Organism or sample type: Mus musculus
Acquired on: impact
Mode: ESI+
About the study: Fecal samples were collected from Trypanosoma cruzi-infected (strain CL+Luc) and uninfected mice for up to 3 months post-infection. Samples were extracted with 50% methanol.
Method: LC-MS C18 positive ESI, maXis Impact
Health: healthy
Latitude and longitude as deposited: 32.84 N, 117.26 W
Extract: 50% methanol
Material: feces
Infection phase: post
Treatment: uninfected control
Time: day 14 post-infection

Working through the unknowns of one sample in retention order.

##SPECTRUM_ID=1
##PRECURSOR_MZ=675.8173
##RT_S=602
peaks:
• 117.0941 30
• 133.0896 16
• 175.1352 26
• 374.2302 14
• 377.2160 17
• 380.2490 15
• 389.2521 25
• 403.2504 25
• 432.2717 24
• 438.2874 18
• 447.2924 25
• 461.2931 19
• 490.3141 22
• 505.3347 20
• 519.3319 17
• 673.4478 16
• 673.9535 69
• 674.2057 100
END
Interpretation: No formula scored well. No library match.

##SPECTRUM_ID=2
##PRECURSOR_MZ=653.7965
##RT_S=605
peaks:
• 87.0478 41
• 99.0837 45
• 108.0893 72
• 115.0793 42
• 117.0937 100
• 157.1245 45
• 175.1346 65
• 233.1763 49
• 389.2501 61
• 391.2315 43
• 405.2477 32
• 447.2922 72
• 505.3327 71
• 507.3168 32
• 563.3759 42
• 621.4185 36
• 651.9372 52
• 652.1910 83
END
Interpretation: Small ions: 157.1245 C9H17O2+. No formula scored well. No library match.

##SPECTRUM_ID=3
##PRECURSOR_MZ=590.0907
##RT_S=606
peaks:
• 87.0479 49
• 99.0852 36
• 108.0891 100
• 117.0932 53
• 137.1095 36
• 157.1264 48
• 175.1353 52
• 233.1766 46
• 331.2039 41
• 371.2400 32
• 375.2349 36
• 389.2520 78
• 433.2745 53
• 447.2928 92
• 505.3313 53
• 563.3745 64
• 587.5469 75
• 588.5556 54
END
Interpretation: Small ions: 137.1095 C8H13N2+, 117.0932 C6H13O2+. No formula scored well. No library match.

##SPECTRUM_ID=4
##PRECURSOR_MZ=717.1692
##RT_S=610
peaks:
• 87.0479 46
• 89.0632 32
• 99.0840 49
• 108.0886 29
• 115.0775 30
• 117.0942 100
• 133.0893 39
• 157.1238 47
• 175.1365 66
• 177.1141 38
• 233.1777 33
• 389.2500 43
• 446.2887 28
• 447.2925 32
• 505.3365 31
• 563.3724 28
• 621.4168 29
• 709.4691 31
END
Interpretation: Small ions: 115.0775 C6H11O2+. No formula scored well. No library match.
